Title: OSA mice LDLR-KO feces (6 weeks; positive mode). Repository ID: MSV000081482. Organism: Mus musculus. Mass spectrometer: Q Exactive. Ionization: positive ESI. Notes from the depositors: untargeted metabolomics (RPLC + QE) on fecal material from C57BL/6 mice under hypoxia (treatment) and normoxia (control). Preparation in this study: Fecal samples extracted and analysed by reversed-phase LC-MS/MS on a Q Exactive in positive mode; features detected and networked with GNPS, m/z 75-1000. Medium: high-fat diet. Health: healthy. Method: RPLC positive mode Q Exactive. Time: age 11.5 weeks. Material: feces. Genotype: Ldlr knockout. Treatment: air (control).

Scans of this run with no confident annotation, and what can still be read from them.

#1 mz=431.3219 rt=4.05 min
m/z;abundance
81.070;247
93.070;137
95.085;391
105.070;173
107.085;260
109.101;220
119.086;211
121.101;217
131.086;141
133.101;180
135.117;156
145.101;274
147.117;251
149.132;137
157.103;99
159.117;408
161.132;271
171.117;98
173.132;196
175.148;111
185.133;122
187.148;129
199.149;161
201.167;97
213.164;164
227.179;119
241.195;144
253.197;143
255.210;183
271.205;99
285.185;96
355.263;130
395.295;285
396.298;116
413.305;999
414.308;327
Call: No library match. No confident formula. Fragments with one fitting formula: 173.132 C13H17+, 171.117 C13H15+, 161.132 C12H17+, 159.117 C12H15+, 149.132 C11H17+, 147.117 C11H15+, 145.101 C11H13+, 135.117 C10H15+, 133.101 C10H13+, 131.086 C10H11+, 121.101 C9H13+, 119.086 C9H11+, 109.101 C8H13+, 107.085 C8H11+, 105.070 C8H9+, 95.085 C7H11+, 93.070 C7H9+, 81.070 C6H9+.

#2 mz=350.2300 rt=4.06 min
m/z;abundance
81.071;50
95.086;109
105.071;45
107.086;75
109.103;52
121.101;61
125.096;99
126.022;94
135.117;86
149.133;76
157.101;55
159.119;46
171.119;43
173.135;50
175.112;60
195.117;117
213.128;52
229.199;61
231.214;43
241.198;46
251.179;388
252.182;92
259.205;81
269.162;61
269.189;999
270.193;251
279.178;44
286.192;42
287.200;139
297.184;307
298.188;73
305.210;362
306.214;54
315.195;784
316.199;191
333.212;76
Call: [M+NH4]+ of C20H28O4; a weak lead is CC(C)(O)c1ccc2c(c1)C(O)CC1C(C)(C(=O)O)CCCC21C or something close to it. Confidence 0.63.
Ranked candidates for C20H28O4 [M+NH4]+: CC(C)(O)c1ccc2c(c1)C(O)CC1C(C)(C(=O)O)CCCC21C: 0.27; CC(CO)c1ccc2c(c1)C(O)CC1C(C)(C(=O)O)CCCC21C: 0.12; 1beta,7beta-Dihydroxydehydroabietic acid, CC(C)c1ccc2c(c1)C(O)CC1C(C)(C(=O)O)CCC(O)C21C: 0.05; CC(C)(O)c1ccc2c(c1)CCC1C(C)(C(=O)O)CCC(O)C21C: 0.03; CC(O)(CO)c1ccc2c(c1)CCC1C(C)(C(=O)O)CCCC21C: 0.03; not listed: 0.50
Annotated peaks: 81.071 C6H9+; 95.086 C7H11+; 105.071 C8H9+; 107.086 C8H11+; 121.101 C9H13+; 125.096 C8H13O+; 135.117 C10H15+; 149.133 C11H17+; 157.101 C12H13+; 175.112 C12H15O+; 251.179 C19H23+ (loss of CH9NO4); 259.205 C18H27O+ (loss of C2H5NO3); 269.189 C19H25O+ (loss of CH7NO3); 287.200 C19H27O2+ (loss of CH5NO2); 297.184 C20H25O2+ (loss of 2 H2O + NH3); 305.210 C19H29O3+ (loss of CH3NO); 315.195 C20H27O3+ (loss of H2O + NH3)

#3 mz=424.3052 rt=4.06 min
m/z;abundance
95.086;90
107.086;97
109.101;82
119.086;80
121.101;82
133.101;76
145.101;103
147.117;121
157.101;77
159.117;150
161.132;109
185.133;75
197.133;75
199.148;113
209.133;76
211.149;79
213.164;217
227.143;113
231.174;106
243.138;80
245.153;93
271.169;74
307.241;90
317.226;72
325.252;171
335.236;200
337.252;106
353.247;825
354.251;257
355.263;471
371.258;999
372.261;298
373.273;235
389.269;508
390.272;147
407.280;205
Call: Likely 3-alpha-7-beta-12-keto, CC(CCC(=O)O)C1CCC2C3C(O)CC4CC(O)CCC4(C)C3CC(=O)C12C (C24H38O5, [M+NH4]+). Likely class: Steroids and steroid derivatives. Confidence 0.72.
Ranked candidates for C24H38O5 [M+NH4]+: 3-alpha-7-beta-12-keto, CC(CCC(=O)O)C1CCC2C3C(O)CC4CC(O)CCC4(C)C3CC(=O)C12C: 0.72; 3alpha,12beta-Dihydroxy-11-oxo-5beta-cholan-24-oic Acid, CC(CCC(=O)O)C1CCC2C3CCC4CC(O)CCC4(C)C3C(=O)C(O)C12C: 0.06; CC(CCC(=O)O)C1CC(=O)C2C3CCC4CC(O)CCC4(C)C3CC(O)C12C: 0.03; 3alpha,9alpha-Dihydroxy-11-oxo-5beta-cholan-24-oic Acid, CC(CCC(=O)O)C1CCC2C3CCC4CC(O)CCC4(C)C3(O)C(=O)CC12C: 0.03; not listed: 0.16
Annotated peaks: 95.086 C7H11+; 107.086 C8H11+; 109.101 C8H13+; 119.086 C9H11+; 121.101 C9H13+; 133.101 C10H13+; 145.101 C11H13+; 147.117 C11H15+; 157.101 C12H13+; 159.117 C12H15+; 161.132 C12H17+; 185.133 C14H17+; 197.133 C15H17+; 199.148 C15H19+; 209.133 C16H17+; 211.149 C16H19+; 213.164 C16H21+; 227.143 C16H19O+; 231.174 C16H23O+; 307.241 C23H31+; 325.252 C23H33O+ (loss of CH9NO4); 335.236 C24H31O+ (loss of H11NO4); 353.247 C24H33O2+ (loss of H9NO3); 371.258 C24H35O3+ (loss of 2 H2O + NH3); 389.269 C24H37O4+ (loss of H2O + NH3); 407.280 C24H39O5+ (loss of NH3)

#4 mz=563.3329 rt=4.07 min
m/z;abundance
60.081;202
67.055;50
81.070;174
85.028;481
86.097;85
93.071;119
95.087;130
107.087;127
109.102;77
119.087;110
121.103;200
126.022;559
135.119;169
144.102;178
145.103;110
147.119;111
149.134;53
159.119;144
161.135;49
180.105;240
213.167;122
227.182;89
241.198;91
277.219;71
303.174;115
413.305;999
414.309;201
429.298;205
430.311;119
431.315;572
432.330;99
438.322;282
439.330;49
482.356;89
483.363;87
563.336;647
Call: Ion C27H51N2O8S+, likely [M+H]+ of C27H50N2O8S; structure open. This scan alone may not settle the call. Confidence 0.84.
Ranked candidates for C27H50N2O8S [M+H]+: C[N+](C)(C)CC(CC(=O)[O-])OC(=O)CCCCCCCC=CCCCCCCCC(=O)NCCS(=O)(=O)O (in silico): 0.15; not listed: 0.85
Annotated peaks: 60.081 C3H10N+; 67.055 C5H7+; 81.070 C6H9+; 85.028 C4H5O2+; 86.097 C5H12N+; 93.071 C7H9+; 95.087 C7H11+; 107.087 C8H11+; 109.102 C8H13+; 119.087 C9H11+; 126.022 C2H8NO3S+; 144.102 C7H14NO2+; 145.103 C8H17S+; 149.134 C11H17+; 159.119 C9H19S+; 161.135 C9H21S+; 180.105 C7H18NO2S+; 213.167 C13H25S+; 227.182 C14H27S+; 241.198 C15H29S+; 429.298 C22H41N2O6+; 431.315 C22H43N2O6+; 432.330 C23H46NO6+; 563.336 C27H51N2O8S+ precursor

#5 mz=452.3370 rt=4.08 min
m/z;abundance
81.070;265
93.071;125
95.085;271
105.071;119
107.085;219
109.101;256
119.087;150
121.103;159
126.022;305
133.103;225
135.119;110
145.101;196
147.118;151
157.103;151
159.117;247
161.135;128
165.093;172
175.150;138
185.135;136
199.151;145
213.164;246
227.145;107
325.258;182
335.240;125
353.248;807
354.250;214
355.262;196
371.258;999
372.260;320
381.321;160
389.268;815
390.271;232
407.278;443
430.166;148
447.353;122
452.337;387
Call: Best ion formula, uncertain: C26H46NO5+. Confidence 0.75.
Annotated peaks: 81.070 C6H9+; 93.071 C7H9+; 95.085 C7H11+; 105.071 C8H9+; 107.085 C8H11+; 109.101 C8H13+; 119.087 C9H11+; 121.103 C9H13+; 145.101 C11H13+; 159.117 C12H15+; 213.164 C16H21+; 335.240 C24H31O+; 353.248 C24H33O2+ (loss of C2H13NO3); 355.262 C24H35O2+ (loss of C2H11NO3); 371.258 C24H35O3+ (loss of C2H11NO2); 389.268 C24H37O4+ (loss of C2H9NO); 407.278 C24H39O5+ (loss of C2H7N); 452.337 C26H46NO5+ precursor

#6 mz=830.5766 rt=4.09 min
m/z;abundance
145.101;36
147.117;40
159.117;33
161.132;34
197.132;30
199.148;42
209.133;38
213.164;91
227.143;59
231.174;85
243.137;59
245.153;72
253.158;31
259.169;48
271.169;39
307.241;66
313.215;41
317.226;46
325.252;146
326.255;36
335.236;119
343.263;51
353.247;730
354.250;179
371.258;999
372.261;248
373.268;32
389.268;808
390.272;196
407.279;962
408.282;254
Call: [2M+NH4]+ of C24H38O5; best candidate, uncertain: 3-alpha-7-beta-12-keto, CC(CCC(=O)O)C1CCC2C3C(O)CC4CC(O)CCC4(C)C3CC(=O)C12C. Likely class: Steroids and steroid derivatives. Another ion of the same compound would help confirm this. Confidence 0.51.
Annotated peaks: 199.148 C15H19+; 213.164 C16H21+; 227.143 C16H19O+; 231.174 C16H23O+; 243.137 C16H19O2+; 245.153 C16H21O2+; 259.169 C17H23O2+; 307.241 C23H31+; 313.215 C21H29O2+; 317.226 C24H29+; 325.252 C23H33O+; 335.236 C24H31O+; 343.263 C23H35O2+; 353.247 C24H33O2+; 371.258 C24H35O3+; 389.268 C24H37O4+; 407.279 C24H39O5+

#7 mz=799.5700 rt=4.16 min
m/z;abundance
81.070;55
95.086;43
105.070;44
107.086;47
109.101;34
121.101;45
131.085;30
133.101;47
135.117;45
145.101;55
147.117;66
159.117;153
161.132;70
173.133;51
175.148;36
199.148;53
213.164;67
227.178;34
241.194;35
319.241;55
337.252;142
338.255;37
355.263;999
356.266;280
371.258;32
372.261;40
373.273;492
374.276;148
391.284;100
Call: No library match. No confident formula. Fragments with one fitting formula: 173.133 C13H17+, 161.132 C12H17+, 159.117 C12H15+, 147.117 C11H15+, 145.101 C11H13+, 81.070 C6H9+.

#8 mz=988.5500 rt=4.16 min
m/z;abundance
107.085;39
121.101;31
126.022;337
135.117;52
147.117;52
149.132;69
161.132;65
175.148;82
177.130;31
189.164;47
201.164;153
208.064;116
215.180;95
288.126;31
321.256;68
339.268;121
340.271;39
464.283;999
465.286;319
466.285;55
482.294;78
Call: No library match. No confident formula. Fragments with one fitting formula: 161.132 C12H17+, 149.132 C11H17+, 147.117 C11H15+, 135.117 C10H15+.

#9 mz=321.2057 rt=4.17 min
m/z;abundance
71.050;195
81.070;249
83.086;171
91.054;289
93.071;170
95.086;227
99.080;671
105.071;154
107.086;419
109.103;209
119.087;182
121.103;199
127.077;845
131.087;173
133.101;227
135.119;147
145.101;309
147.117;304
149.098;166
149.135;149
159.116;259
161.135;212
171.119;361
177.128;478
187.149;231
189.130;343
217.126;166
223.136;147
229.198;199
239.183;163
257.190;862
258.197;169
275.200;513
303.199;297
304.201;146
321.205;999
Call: Ion C19H29O4+, likely [M+H]+ of C19H28O4; structure open. Confidence 0.72.
Annotated peaks: 71.050 C4H7O+; 81.070 C6H9+; 83.086 C6H11+; 91.054 C7H7+; 93.071 C7H9+; 95.086 C7H11+; 99.080 C6H11O+; 105.071 C8H9+; 107.086 C8H11+; 109.103 C8H13+; 119.087 C9H11+; 121.103 C9H13+; 133.101 C10H13+; 145.101 C11H13+; 147.117 C11H15+; 159.116 C12H15+; 177.128 C12H17O+; 187.149 C14H19+; 257.190 C18H25O+ (loss of CH2O2 + H2O); 275.200 C18H27O2+ (loss of CH2O2); 321.205 C19H29O4+ precursor

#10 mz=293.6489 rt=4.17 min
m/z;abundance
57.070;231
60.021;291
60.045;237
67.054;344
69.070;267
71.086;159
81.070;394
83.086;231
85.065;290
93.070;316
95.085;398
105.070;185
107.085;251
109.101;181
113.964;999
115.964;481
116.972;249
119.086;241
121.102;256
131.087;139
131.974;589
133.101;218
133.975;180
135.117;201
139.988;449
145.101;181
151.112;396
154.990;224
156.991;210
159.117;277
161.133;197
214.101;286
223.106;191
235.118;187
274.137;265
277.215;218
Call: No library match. No confident formula. Fragments with one fitting formula: 93.070 C7H9+, 83.086 C6H11+, 81.070 C6H9+, 71.086 C5H11+, 69.070 C5H9+, 67.054 C5H7+, 60.045 C2H6NO+, 57.070 C4H9+.

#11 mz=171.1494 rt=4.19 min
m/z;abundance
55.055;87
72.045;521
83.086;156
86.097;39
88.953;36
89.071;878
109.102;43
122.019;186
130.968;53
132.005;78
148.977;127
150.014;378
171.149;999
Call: [M+H]+ of C9H18N2O; best candidate, uncertain: 3-Cyclohexyl-1,1-dimethylurea, CN(C)C(=O)NC1CCCCC1. Likely class: Organic carbonic acids and derivatives. Confidence 0.63.
Ranked candidates for C9H18N2O [M+H]+: 3-Cyclohexyl-1,1-dimethylurea, CN(C)C(=O)NC1CCCCC1: 0.63; not listed: 0.37
Annotated peaks: 55.055 C4H7+; 72.045 C3H6NO+ (loss of C6H13N); 83.086 C6H11+ (loss of C3H8N2O); 86.097 C5H12N+ (loss of C4H7NO); 89.071 C3H9N2O+ (loss of C6H10); 109.102 C8H13+ (loss of CH6N2O); 171.149 C9H19N2O+ precursor

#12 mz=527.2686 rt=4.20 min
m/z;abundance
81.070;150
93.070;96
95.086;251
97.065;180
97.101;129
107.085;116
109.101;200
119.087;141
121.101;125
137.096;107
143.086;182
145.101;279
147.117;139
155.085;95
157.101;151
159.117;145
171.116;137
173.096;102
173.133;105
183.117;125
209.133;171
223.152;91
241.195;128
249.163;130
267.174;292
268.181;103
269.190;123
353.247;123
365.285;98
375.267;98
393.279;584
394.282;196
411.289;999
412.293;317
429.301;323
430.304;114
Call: The ion is C27H43O8S+. Likely class: Steroids and steroid derivatives. This scan alone may not settle the call. Confidence 0.92.
Annotated peaks: 81.070 C6H9+; 93.070 C7H9+; 95.086 C7H11+; 97.065 C6H9O+; 97.101 C7H13+; 107.085 C8H11+; 109.101 C8H13+; 121.101 C9H13+; 137.096 C9H13O+; 143.086 C11H11+; 145.101 C11H13+; 147.117 C11H15+; 155.085 C12H11+; 157.101 C12H13+; 159.117 C12H15+; 171.116 C13H15+; 173.096 C12H13O+; 173.133 C13H17+; 183.117 C14H15+; 209.133 C16H17+; 223.152 C14H23S+; 241.195 C18H25+; 249.163 C19H21+; 267.174 C19H23O+; 269.190 C19H25O+; 353.247 C24H33O2+; 429.301 C27H41O4+ (loss of H2O4S)

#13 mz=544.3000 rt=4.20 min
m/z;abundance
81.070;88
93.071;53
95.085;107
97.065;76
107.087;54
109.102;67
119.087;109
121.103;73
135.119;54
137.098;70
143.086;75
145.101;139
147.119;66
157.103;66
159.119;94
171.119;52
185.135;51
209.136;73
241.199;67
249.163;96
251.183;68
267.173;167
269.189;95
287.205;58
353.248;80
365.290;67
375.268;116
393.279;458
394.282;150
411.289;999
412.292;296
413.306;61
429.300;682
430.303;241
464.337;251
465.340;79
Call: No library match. No confident formula. Losses from the precursor: HPO3 to 464.337. Fragments with one fitting formula: 145.101 C11H13+, 143.086 C11H11+, 109.102 C8H13+, 107.087 C8H11+, 95.085 C7H11+, 93.071 C7H9+, 81.070 C6H9+.

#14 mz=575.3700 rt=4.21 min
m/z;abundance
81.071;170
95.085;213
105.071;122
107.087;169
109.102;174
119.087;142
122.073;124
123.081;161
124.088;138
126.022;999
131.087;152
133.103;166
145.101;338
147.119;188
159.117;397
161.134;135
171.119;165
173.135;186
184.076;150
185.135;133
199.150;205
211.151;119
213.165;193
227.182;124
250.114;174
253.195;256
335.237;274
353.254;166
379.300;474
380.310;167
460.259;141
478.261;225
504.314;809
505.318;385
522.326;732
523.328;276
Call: [M+NH4]+ of C29H51NO7S; a weak lead is CC(CCCC(C)C1CCC2C3C(O)CC4CC(O)CCC4(C)C3CC(O)C12C)C(=O)NCCS(=O)(=O)O or something close to it. Confidence 0.52.
Ranked candidates for C29H51NO7S [M+NH4]+: CC(CCCC(C)C1CCC2C3C(O)CC4CC(O)CCC4(C)C3CC(O)C12C)C(=O)NCCS(=O)(=O)O: 0.27; CC(CCCC(C)C1CCC2C3C(O)CC4CC(O)CC(O)C4(C)C3CCC12C)C(=O)NCCS(=O)(=O)O: 0.03; not listed: 0.70
Annotated peaks: 81.071 C6H9+; 95.085 C7H11+; 105.071 C8H9+; 107.087 C8H11+; 109.102 C8H13+; 123.081 C8H11O+; 126.022 C2H8NO3S+; 145.101 C11H13+; 159.117 C12H15+; 171.119 C10H19S+; 173.135 C10H21S+; 184.076 C12H10NO+; 185.135 C11H21S+; 199.150 C15H19+; 211.151 C13H23S+; 213.165 C16H21+; 227.182 C14H27S+; 253.195 C19H25+; 335.237 C16H35N2O3S+; 504.314 C29H46NO4S+ (loss of H9NO3); 522.326 C29H48NO5S+ (loss of 2 H2O + NH3)

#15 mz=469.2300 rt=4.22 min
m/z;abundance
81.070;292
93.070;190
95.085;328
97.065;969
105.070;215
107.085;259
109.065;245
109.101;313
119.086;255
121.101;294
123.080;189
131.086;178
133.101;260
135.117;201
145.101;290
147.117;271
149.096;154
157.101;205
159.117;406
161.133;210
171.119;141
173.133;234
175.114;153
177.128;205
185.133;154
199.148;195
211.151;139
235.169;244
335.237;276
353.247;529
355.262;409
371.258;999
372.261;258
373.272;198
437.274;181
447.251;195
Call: Ion C24H37O7S+, likely [M+H]+ of C24H36O7S; structure open. Confidence 0.88.
Annotated peaks: 81.070 C6H9+; 93.070 C7H9+; 95.085 C7H11+; 97.065 C6H9O+; 105.070 C8H9+; 107.085 C8H11+; 109.065 C7H9O+; 109.101 C8H13+; 119.086 C9H11+; 121.101 C9H13+; 123.080 C8H11O+; 131.086 C10H11+; 133.101 C10H13+; 135.117 C10H15+; 145.101 C11H13+; 147.117 C11H15+; 149.096 C10H13O+; 157.101 C12H13+; 159.117 C12H15+; 161.133 C12H17+; 171.119 C10H19S+; 173.133 C13H17+; 175.114 C9H19OS+; 177.128 C12H17O+; 185.133 C14H17+; 199.148 C15H19+; 211.151 C13H23S+; 235.169 C15H23O2+; 371.258 C24H35O3+ (loss of H2O4S); 373.272 C24H37O3+ (loss of O4S)

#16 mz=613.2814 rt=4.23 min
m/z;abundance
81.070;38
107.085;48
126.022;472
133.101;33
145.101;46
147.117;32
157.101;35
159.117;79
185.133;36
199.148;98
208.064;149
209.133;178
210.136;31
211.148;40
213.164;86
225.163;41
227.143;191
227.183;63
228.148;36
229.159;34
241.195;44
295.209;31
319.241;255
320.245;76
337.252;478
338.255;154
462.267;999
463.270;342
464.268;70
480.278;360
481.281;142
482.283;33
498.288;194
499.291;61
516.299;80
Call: [M+NH4]+ of C26H45NO10S2; a weak lead is 3-Sulfocholyltaurine, CC(CCC(=O)NCCS(=O)(=O)O)C1CCC2C3C(O)CC4CC(OS(=O)(=O)O)CCC4(C)C3CC(O)C12C or something close to it. Likely class: Steroids and steroid derivatives. Confidence 0.52.
Ranked candidates for C26H45NO10S2 [M+NH4]+: 3-Sulfocholyltaurine, CC(CCC(=O)NCCS(=O)(=O)O)C1CCC2C3C(O)CC4CC(OS(=O)(=O)O)CCC4(C)C3CC(O)C12C: 0.28; CC(CCC(=O)NCCS(=O)(=O)O)C1CCC2C3C(OS(=O)(=O)O)CC4CC(O)CCC4(C)C3CC(O)C12C: 0.14; CC(CCC(=O)NCCS(=O)(=O)O)C1CCC2C3C(O)CC4CC(O)CCC4(C)C3CC(OS(=O)(=O)O)C12C (in silico): 0.03; not listed: 0.55
Annotated peaks: 107.085 C8H11+; 126.022 C2H8NO3S+; 145.101 C11H13+; 159.117 C12H15+; 199.148 C15H19+; 208.064 C7H14NO4S+; 211.148 C16H19+; 213.164 C16H21+; 225.163 C17H21+; 227.143 C16H19O+; 227.183 C14H27S+; 241.195 C18H25+; 464.268 C22H42NO7S+; 498.288 C23H48NO6S2+; 516.299 C26H46NO7S+ (loss of H3NO3S)
